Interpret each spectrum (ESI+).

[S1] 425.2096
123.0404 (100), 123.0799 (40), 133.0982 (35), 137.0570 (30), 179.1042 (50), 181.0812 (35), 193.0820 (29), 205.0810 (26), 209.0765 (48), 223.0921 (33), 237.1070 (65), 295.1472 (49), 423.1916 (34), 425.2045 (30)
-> Formula candidates: C21H33N2O5S+ (100% of fragment height). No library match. RT = 7.5 min

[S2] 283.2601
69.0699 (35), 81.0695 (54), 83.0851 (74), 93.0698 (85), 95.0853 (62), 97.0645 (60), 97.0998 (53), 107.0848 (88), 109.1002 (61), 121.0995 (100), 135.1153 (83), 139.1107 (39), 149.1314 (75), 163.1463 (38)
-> Likely formula C18H34O2 ([M+H]+, ion C18H35O2+). Likely class: Fatty Acyls. Estimated probability 0.86. RT = 7.6 min.
Peak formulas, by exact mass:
- 149.1314 C11H17+
- 139.1107 C9H15O+
- 135.1153 C10H15+
- 121.0995 C9H13+
- 109.1002 C8H13+
- 107.0848 C8H11+
- 97.0998 C7H13+
- 97.0645 C6H9O+
- 95.0853 C7H11+
- 93.0698 C7H9+
- 83.0851 C6H11+
- 81.0695 C6H9+
- 69.0699 C5H9+

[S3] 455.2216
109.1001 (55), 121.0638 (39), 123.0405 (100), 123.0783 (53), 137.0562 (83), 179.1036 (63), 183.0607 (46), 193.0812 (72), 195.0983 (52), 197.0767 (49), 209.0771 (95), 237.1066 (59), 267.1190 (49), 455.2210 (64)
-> Likely formula C21H36O9 ([M+Na]+, ion C21H36NaO9+). A better scan would help confirm this. Estimated probability 0.80. RT = 7.9 min.
Peak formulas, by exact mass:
- 455.2210 C21H36NaO9+ (precursor)
- 267.1190 C12H20NaO5+
- 179.1036 C9H16NaO2+

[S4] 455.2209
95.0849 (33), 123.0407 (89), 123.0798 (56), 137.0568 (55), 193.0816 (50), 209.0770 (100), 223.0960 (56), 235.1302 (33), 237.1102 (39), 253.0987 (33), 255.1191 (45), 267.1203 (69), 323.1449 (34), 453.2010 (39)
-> Likely formula C21H36O9 ([M+Na]+, ion C21H36NaO9+). A better scan would help confirm this. Estimated probability 0.80. RT = 7.9 min.
Peak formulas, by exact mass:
- 323.1449 C15H24NaO6+
- 235.1302 C12H20NaO3+
- 193.0816 C9H14NaO3+
- 95.0849 C7H11+

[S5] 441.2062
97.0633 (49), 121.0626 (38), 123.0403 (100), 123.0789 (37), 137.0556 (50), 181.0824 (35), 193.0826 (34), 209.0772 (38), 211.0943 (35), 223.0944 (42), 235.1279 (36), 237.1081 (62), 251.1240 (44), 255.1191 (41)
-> Likely formula C20H34O9 ([M+Na]+, ion C20H34NaO9+). A better scan would help confirm this. Estimated probability 0.81. RT = 8.0 min.
Peak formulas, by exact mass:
- 251.1240 C12H20NaO4+
- 193.0826 C9H14NaO3+
- 121.0626 C6H10NaO+

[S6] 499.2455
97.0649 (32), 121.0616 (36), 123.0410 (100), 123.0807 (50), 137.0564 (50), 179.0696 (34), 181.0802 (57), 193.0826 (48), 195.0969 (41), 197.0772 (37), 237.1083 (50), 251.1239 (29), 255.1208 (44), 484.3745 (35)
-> No confident formula. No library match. RT = 8.1 min

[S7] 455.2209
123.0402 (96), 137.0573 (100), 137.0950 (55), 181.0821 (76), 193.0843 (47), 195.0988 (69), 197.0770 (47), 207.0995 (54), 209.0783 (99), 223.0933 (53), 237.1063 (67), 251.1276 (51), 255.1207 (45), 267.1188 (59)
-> Likely formula C21H36O9 ([M+Na]+, ion C21H36NaO9+). A better scan would help confirm this. Estimated probability 0.82. RT = 8.1 min.
Peak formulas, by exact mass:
- 267.1188 C12H20NaO5+
- 223.0933 C10H16NaO4+

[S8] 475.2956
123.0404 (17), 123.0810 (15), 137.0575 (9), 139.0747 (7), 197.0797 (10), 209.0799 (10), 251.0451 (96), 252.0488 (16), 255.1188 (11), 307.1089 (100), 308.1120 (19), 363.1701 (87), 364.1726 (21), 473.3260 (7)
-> [M+H]+ of C28H43O4P; best candidate, uncertain: bis(2,4-ditert-butylphenyl) hydrogen phosphate, CC(C)(C)c1ccc(OP(=O)(O)Oc2ccc(C(C)(C)C)cc2C(C)(C)C)c(C(C)(C)C)c1. Likely class: Organic phosphoric acids and derivatives. Estimated probability 0.67. RT = 8.4 min.
Possible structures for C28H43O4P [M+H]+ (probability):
- bis(2,4-ditert-butylphenyl) hydrogen phosphate, CC(C)(C)c1ccc(OP(=O)(O)Oc2ccc(C(C)(C)C)cc2C(C)(C)C)c(C(C)(C)C)c1 0.67
- not listed 0.33
Peak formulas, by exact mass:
- 363.1701 C20H28O4P+
- 307.1089 C16H20O4P+
- 251.0451 C12H12O4P+

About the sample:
Sample origin: Homo sapiens
Mass spectrometer: maXis
Preparation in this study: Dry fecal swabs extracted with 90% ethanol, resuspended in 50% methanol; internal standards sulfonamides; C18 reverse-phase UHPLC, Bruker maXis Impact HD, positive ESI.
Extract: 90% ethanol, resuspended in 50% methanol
Material: feces (swab extract)
Method: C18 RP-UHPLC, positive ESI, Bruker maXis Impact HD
Dataset: feeding study
Keywords: human, fecal, swab wash test
Repository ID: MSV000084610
